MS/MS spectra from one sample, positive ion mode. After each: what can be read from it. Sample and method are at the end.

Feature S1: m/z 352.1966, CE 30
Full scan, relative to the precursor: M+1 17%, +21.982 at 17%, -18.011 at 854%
343.7181  7
314.2842  6
311.2464  7
188.0679  7
137.0961  12 "C9H13O+"
131.0704  43 "C6H11O3+"
125.0606  6 "C7H9O2+"
123.0806  27 "C8H11O+"
115.0757  26 "C6H11O2+"
113.0600  42 "C6H9O2+"
111.0808  29 "C7H11O+"
109.1016  15 "C8H13+"
102.1282  89
101.0602  66 "C5H9O2+"
99.0809  6 "C6H11O+"
99.0446  46 "C5H7O2+"
97.0653  88 "C6H9O+"
95.0860  33 "C7H11+"
88.1127  67
87.0151  6
85.1020  8 "C6H13+"
85.0654  9 "C5H9O+"
81.0705  11 "C6H9+"
74.0971  100
71.0499  10 "C4H7O+"
69.0706  7 "C5H9+"
67.0549  7 "C5H7+"
60.0816  28
59.0499  36 "C3H7O+"
57.0708  10 "C4H9+"
57.0343  8 "C3H5O+"
Best ion formula, uncertain: C15H30NO8+. Retention 5.2 min.

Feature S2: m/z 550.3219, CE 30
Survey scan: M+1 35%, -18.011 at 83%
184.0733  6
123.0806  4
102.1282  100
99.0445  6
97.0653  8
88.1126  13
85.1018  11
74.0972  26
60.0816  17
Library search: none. Candidate ion formulas, none certain: C26H48NO11+ 0.70. Under C26H48NO11+: peaks explained: 123.0806 C8H11O+, 99.0445 C5H7O2+, 97.0653 C6H9O+, 85.1018 C6H13+. Retention 5.3 min.

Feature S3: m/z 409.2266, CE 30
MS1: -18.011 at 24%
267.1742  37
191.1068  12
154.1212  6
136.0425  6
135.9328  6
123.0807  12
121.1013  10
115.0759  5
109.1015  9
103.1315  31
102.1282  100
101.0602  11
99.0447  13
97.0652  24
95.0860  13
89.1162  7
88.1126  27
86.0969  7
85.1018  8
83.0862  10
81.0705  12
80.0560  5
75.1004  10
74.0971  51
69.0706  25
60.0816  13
Best ion formula, uncertain: C18H34NO9+. What was isolated is the M+1 isotope of that ion. Retention 5.3 min.

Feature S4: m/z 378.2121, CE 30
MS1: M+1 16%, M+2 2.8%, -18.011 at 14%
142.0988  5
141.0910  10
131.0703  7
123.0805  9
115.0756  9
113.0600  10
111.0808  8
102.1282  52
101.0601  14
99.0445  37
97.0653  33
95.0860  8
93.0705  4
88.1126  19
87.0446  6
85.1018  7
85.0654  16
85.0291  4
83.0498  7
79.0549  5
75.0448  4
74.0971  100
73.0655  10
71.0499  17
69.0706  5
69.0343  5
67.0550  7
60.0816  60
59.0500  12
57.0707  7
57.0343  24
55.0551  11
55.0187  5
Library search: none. Formula: undetermined. Small ions: 141.0910 C8H13O2+, 131.0703 C6H11O3+, 123.0805 C8H11O+, 115.0756 C6H11O2+, 113.0600 C6H9O2+, 111.0808 C7H11O+, 102.1282 C6H16N+, 101.0601 C5H9O2+, 99.0445 C5H7O2+, 97.0653 C6H9O+, 95.0860 C7H11+, 88.1126 C5H14N+, 87.0446 C4H7O2+, 85.1018 C6H13+, 85.0654 C5H9O+, 83.0498 C5H7O+, 74.0971 C4H12N+, 73.0655 C4H9O+, 71.0499 C4H7O+, 69.0706 C5H9+, 67.0550 C5H7+. Retention 5.5 min.

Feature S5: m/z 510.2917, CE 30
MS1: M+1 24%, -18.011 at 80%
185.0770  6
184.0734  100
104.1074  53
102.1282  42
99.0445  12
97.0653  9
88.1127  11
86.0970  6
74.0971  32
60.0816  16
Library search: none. Formula: undetermined. Small ions: 104.1074 C5H14NO+, 102.1282 C6H16N+, 99.0445 C5H7O2+, 97.0653 C6H9O+, 88.1127 C5H14N+, 86.0970 C5H12N+, 74.0971 C4H12N+. Retention 5.5 min.

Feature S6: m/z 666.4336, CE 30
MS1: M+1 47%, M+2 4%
184.0734  100 "C5H15NO4P+"
86.0970  4 "C5H12N+"
Likely the lipid PC 25:1;O2 (C33H64NO10P, [M+H]+). Retention 5.7 min.

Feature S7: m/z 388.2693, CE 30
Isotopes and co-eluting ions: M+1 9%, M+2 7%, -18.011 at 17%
102.1282  100
88.1127  77
85.1018  10 "C6H13+"
74.0972  27
69.0677  5
60.0816  23
Best ion formula, uncertain: C20H38NO6+. Retention 5.8 min.

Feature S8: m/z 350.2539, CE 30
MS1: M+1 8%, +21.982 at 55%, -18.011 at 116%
102.1282  100
99.0446  4 "C5H7O2+"
97.0653  6 "C6H9O+"
88.1127  11
85.1018  10 "C6H13+"
74.0971  14
69.0296  5
60.0816  12
Best ion formula, uncertain: C17H36NO6+. Retention 6.0 min.

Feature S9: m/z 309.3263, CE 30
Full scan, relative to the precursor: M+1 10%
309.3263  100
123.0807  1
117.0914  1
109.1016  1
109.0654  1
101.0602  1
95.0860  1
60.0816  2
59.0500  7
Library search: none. Formula: undetermined. Small ions: 109.1016 C8H13+, 109.0654 C7H9O+, 101.0602 C5H9O2+, 95.0860 C7H11+. Retention 6.0 min.

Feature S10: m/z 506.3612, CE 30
506.3610  47 "precursor"
240.0997  17 "C8H19NO5P+"
184.0735  24 "C5H15NO4P+"
181.0261  23 "C5H10O5P+"
125.0000  11 "C2H6O4P+"
123.0808  4 "C8H11O+"
113.0602  5 "C6H9O2+"
104.1075  100 "C5H14NO+"
102.1282  86 "C6H16N+"
99.0446  11 "C5H7O2+"
97.0653  8 "C6H9O+"
95.0861  4 "C7H11+"
88.1127  68 "C5H14N+"
86.0971  37 "C5H12N+"
85.1019  7 "C6H13+"
74.0971  43 "C4H12N+"
71.0863  4 "C5H11+"
68.9981  8 "C3HO2+"
60.0816  23 "C3H10N+"
Ion C26H53NO6P+, likely [M+H]+ of C26H52NO6P; structure open. Class: Glycerophospholipids. The spectrum may be mixed. Retention 6.1 min.

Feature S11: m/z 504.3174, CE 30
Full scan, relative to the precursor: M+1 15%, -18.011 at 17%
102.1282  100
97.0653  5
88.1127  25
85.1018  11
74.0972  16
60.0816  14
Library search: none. Candidate ion formulas, none certain: C25H46NO9+ 0.80. Under C25H46NO9+: assigned ions: 97.0653 C6H9O+, 85.1018 C6H13+. Retention 6.4 min.

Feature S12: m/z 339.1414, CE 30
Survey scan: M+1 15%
339.1417  52 "precursor"
288.7003  5
279.1205  6 "C13H20NaO5+ (C2H4O2 lost)"
268.7750  5
265.1045  10 "C12H18NaO5+ (C3H6O2 lost)"
251.0895  7 "C11H16NaO5+ (C4H8O2 lost)"
233.7697  5
209.0785  100 "C9H14NaO4+"
191.0685  5 "C9H12NaO3+"
165.0523  5 "C7H10NaO3+"
160.0084  5
139.0751  6 "C8H11O2+"
137.0964  6 "C9H13O+"
137.0572  32 "C6H10NaO2+"
123.1171  11 "C9H15+"
123.0807  10 "C8H11O+"
123.0420  45 "C5H8NaO2+"
121.1014  8 "C9H13+"
121.0626  24 "C6H10NaO+"
119.0860  6 "C9H11+"
115.0755  5 "C6H11O2+"
111.0809  8 "C7H11O+"
111.0444  5 "C6H7O2+"
109.1016  10 "C8H13+"
107.0861  5 "C8H11+"
101.0602  8 "C5H9O2+"
97.0656  5 "C6H9O+"
95.0861  19 "C7H11+"
88.1126  5
81.0705  5 "C6H9+"
74.0972  8
69.0706  7 "C5H9+"
68.9631  24
68.9610  40
60.0817  10
57.0708  6 "C4H9+"
Best ion formula, uncertain: C15H24NaO7+. Retention 6.4 min.

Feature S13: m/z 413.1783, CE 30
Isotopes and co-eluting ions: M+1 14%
413.1775  4 "precursor"
283.1151  19 "C12H20NaO6+"
253.1051  5 "C11H18NaO5+"
251.0892  14 "C11H16NaO5+"
225.0735  12 "C9H14NaO5+"
223.0943  52 "C10H16NaO4+"
209.0785  77 "C9H14NaO4+"
207.0993  5 "C10H16NaO3+"
179.0683  5 "C8H12NaO3+"
137.0573  30 "C6H10NaO2+"
123.0419  100 "C5H8NaO2+"
121.0627  14 "C6H10NaO+"
103.1314  6
102.1282  31
97.0651  6 "C6H9O+"
88.1127  30
60.0816  4
59.0612  17
Best ion formula, uncertain: C18H30NaO9+. Retention 6.6 min.

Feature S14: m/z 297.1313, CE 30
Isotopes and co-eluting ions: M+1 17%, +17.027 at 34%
297.1312  100 "precursor"
279.2314  5
279.1200  6 "C13H20NaO5+ (H2O lost)"
251.1267  5
251.0890  17 "C11H16NaO5+ (C2H6O lost)"
237.1959  14
237.0733  60 "C10H14NaO5+ (C3H8O lost)"
223.0941  6 "C10H16NaO4+ (C3H6O2 lost)"
209.1163  6
209.0786  51 "C9H14NaO4+ (C4H8O2 lost)"
193.0835  5 "C9H14NaO3+"
191.0681  16 "C9H12NaO3+"
183.0629  5 "C7H12NaO4+"
179.1064  5 "C11H15O2+"
149.1324  6 "C11H17+"
139.0756  6 "C8H11O2+"
135.1169  5 "C10H15+"
133.1013  6 "C10H13+"
125.0600  5 "C7H9O2+"
125.0214  5 "C4H6NaO3+"
123.1171  13 "C9H15+"
123.0808  22 "C8H11O+"
123.0417  16 "C5H8NaO2+"
121.1015  12 "C9H13+"
111.0808  11 "C7H11O+"
111.0444  16 "C6H7O2+"
109.1015  24 "C8H13+"
109.0651  11 "C7H9O+"
107.0857  11 "C8H11+"
101.0600  6 "C5H9O2+"
99.0444  7 "C5H7O2+"
97.0654  14 "C6H9O+"
95.0861  23 "C7H11+"
83.0861  5 "C6H11+"
81.0705  5 "C6H9+"
69.0705  11 "C5H9+"
Best ion formula, uncertain: C13H22NaO6+. Retention 6.6 min.

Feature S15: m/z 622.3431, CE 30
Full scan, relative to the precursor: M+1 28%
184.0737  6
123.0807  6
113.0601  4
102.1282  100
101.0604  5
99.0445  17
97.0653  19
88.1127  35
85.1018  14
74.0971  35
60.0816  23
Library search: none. Formula: undetermined. Small ions: 123.0807 C8H11O+, 102.1282 C6H16N+, 101.0604 C5H9O2+, 99.0445 C5H7O2+, 97.0653 C6H9O+, 88.1127 C5H14N+, 85.1018 C6H13+, 74.0971 C4H12N+. Retention 6.7 min.

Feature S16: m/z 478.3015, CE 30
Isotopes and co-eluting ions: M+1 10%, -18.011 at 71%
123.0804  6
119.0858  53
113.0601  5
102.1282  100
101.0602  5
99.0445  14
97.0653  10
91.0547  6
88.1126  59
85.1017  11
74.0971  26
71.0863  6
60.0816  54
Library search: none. Formula: undetermined. Small ions: 123.0804 C8H11O+, 119.0858 C9H11+, 113.0601 C6H9O2+, 102.1282 C6H16N+, 99.0445 C5H7O2+, 97.0653 C6H9O+, 91.0547 C7H7+, 88.1126 C5H14N+, 85.1017 C6H13+, 74.0971 C4H12N+. Retention 6.9 min.

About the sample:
Organism: Homo sapiens
MS platform: Thermo Q Exactive Orbitrap
Preparation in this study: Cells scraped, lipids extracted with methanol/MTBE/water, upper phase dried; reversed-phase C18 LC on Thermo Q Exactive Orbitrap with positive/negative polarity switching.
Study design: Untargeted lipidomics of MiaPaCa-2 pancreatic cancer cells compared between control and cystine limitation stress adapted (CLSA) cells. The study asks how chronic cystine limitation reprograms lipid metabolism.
Material: pancreatic cancer cells
Strain: MiaPaCa-2
Extract: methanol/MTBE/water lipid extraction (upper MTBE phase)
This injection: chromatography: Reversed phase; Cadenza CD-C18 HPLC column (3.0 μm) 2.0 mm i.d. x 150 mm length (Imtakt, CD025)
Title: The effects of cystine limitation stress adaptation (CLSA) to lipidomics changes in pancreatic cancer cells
